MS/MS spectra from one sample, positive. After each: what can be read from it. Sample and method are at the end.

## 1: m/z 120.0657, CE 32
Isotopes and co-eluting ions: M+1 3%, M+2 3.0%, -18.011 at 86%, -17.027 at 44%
LARGE (50-100%): 74.060 [C3H8NO+] | MEDIUM (15-50%): 84.960 56.050 [C3H6N+] 102.055 [C4H8NO2+] | SMALL (0-15%): 92.058 111.023 103.055 93.070 91.055 84.044 [C4H6NO+] 93.013 78.997
-> Tentatively threonine, CC(O)C(N)C(=O)O (C4H9NO3, [M+H]+). Likely class: Carboxylic acids and derivatives. Estimated probability 0.58. RT 100 s.
Structure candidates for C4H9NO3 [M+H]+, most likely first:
  threonine, CC(O)C(N)C(=O)O, p=0.58
  N-(1,2-dihydroxypropyl)formamide, CC(O)C(O)NC=O, p=0.04
  Homoserine, NC(CCO)C(=O)O, p=0.03
  N-(1,1-dihydroxypropan-2-yl)formamide, CC(NC=O)C(O)O, p=0.03
  1-amino-1,3-dihydroxybutan-2-one, CC(O)C(=O)C(N)O, p=0.03
  not listed, p=0.29

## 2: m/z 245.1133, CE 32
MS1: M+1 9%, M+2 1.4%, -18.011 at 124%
LARGE (50-100%): 113.035 [C4H5N2O2+] 227.103 [C10H15N2O4+] 116.071 [C5H10NO2+] | MEDIUM (15-50%): 84.044 [C4H6NO+] | SMALL (0-15%): 70.065 [C4H8N+] 181.097 [C9H13N2O2+] 209.092 [C10H13N2O3+]
-> [M+H]+ of C10H16N2O5; a weak lead is Glu-Pro, NC(CCC(=O)O)C(=O)N1CCCC1C(=O)O or something close to it. Estimated probability 0.64. RT 101 s.
Structure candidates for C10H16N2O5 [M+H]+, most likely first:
  Glu-Pro, NC(CCC(=O)O)C(=O)N1CCCC1C(=O)O, p=0.64
  not listed, p=0.36

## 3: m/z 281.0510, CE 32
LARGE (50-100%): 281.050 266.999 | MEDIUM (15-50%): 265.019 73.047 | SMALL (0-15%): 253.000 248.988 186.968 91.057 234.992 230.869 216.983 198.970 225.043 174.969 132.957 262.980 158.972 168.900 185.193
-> Reads as siloxane background ion. Estimated probability 0.95. RT 101 s.

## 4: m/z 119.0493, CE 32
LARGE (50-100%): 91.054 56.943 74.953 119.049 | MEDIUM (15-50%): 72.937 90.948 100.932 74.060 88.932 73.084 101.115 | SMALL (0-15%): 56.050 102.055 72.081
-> Tentative composition C8H7O+. Much of the strong signal is not assigned to this ion. The spectrum may be mixed. RT 101 s.

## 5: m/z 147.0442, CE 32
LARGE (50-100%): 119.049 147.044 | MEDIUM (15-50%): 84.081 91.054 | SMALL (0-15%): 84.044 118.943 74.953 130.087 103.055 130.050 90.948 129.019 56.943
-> Losses from the precursor: CO to 119.049. Fragments with one fitting formula: 103.055 C8H7+, 91.054 C7H7+, 84.081 C5H10N+, 84.044 C4H6NO+. Possible markers: 91.054 (benzyl or tropylium), 84.081 (lysine or pipecolate immonium). No formula scored well. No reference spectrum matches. The spectrum may be mixed. RT 102 s.

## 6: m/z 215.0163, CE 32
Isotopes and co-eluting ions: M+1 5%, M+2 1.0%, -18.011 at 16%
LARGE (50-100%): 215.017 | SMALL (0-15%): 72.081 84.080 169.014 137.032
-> Reads as inorganic or metal-containing ion. This scan alone may not settle the call. Estimated probability 0.78. RT 103 s.

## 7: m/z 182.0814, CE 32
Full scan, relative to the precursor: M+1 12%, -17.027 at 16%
LARGE (50-100%): 154.073 136.076 [C8H10NO+] | MEDIUM (15-50%): 165.055 [C9H9O3+] 123.044 [C7H7O2+] | SMALL (0-15%): 147.044 [C9H7O2+] 119.049 [C8H7O+] 126.078
-> Composition C9H12NO3+; not identified further. Estimated probability 1.00. RT 104 s.

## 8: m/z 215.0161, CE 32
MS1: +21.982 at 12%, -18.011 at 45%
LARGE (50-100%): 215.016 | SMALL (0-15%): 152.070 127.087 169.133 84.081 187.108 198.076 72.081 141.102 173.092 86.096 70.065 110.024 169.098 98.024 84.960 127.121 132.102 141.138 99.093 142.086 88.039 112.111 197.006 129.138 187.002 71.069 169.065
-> Reads as inorganic or metal-containing ion. This scan alone may not settle the call. Estimated probability 0.78. RT 106 s.

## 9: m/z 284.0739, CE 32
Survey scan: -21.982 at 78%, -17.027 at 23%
LARGE (50-100%): 284.074 [C10H15NNaO7+ precursor] | SMALL (0-15%): 215.017 [C6H8NaO7+] 153.016 [C5H6NaO4+] 197.006 [C6H6NaO6+] 171.027 [C5H8NaO5+] 169.011 [C5H6NaO5+] 204.064 [C9H11NNaO3+] 92.047 [C4H7NNa+] 224.053 [C8H11NNaO5+] 187.020 [C5H8NaO6+] 266.060 141.015 [C4H6NaO4+] 71.013 [C3H3O2+] 194.042 [C7H9NNaO4+] 238.110 71.023 166.048 [C6H9NNaO3+] 206.043 [C8H9NNaO4+] 110.071 124.984 [C3H2NaO4+] 269.981 86.096 [C5H12N+]
-> Ion C10H15NNaO7+, likely [M+Na]+ of C10H15NO7; structure open. Estimated probability 0.74. RT 107 s.

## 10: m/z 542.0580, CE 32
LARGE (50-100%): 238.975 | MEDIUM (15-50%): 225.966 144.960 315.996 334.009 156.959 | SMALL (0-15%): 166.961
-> Reads as inorganic or metal-containing ion. Estimated probability 0.80. RT 107 s.

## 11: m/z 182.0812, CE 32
LARGE (50-100%): 154.073 136.076 [C8H10NO+] | MEDIUM (15-50%): 165.055 [C9H9O3+] 123.044 [C7H7O2+] | SMALL (0-15%): 119.049 [C8H7O+] 147.044 [C9H7O2+] 126.077
-> Composition C9H12NO3+; not identified further. Estimated probability 1.00. The spectrum may be mixed. RT 107 s.

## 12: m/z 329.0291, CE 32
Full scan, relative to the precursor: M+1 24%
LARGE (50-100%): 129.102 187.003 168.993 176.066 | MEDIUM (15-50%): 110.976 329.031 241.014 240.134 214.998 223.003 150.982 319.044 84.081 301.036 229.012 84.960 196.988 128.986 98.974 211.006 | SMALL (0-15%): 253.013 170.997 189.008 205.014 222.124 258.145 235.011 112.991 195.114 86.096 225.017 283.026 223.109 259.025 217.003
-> Probably not a sample metabolite as such: calcium adduct ion, CaC10H13N2O8+. Estimated probability 0.76. RT 108 s.

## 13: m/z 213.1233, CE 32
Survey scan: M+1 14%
LARGE (50-100%): 70.065 [C4H8N+] 213.124 [C10H17N2O3+ precursor] | MEDIUM (15-50%): 116.071 [C5H10NO2+]
-> [M+H]+ of C10H16N2O3; a weak lead is Pro-Pro, O=C(O)C1CCCN1C(=O)C1CCCN1 or something close to it. Likely class: Carboxylic acids and derivatives. Estimated probability 0.61. RT 108 s.
Structure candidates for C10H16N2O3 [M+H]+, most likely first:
  Pro-Pro, O=C(O)C1CCCN1C(=O)C1CCCN1, p=0.61
  not listed, p=0.39

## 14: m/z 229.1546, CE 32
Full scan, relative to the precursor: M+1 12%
LARGE (50-100%): 229.155 [C11H21N2O3+ precursor] | SMALL (0-15%): 142.086 [C7H12NO2+] 70.065 [C4H8N+] 60.081 [C3H10N+] 124.076 [C7H10NO+] 183.113 [C9H15N2O2+] 210.992 58.065 [C3H8N+] 84.044 [C4H6NO+] 170.081 [C8H12NO3+] 114.055 [C5H8NO2+] 118.087 [C5H12NO2+] 192.982 72.081 [C4H10N+]
-> Tentatively Tmap, CC(C(=O)N1CCCC1C(=O)[O-])[N+](C)(C)C (C11H21N2O3, [M]+). Estimated probability 0.69. RT 109 s.
Structure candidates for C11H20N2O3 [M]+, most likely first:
  Tmap, CC(C(=O)N1CCCC1C(=O)[O-])[N+](C)(C)C, p=0.69
  not listed, p=0.31

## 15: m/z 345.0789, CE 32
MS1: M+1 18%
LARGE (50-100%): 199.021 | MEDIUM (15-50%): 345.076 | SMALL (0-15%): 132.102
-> Probably not a sample metabolite as such: iron adduct ion, FeC17H21O4+. Estimated probability 0.76. RT 109 s.

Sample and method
Species: Homo sapiens
Instrument: Thermo Q Exactive HF-X Orbitrap
Study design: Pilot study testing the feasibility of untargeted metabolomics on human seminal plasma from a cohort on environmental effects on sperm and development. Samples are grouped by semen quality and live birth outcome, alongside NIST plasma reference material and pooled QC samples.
This injection: material: seminal plasma; birth outcome: Live birth; clinical group: normal semen quality; chromatography: Reversed phase; Acquity UPLC HSS T3 C18 (100 x 2.1mm, 1.8um); seminal quality: NSQ
Study: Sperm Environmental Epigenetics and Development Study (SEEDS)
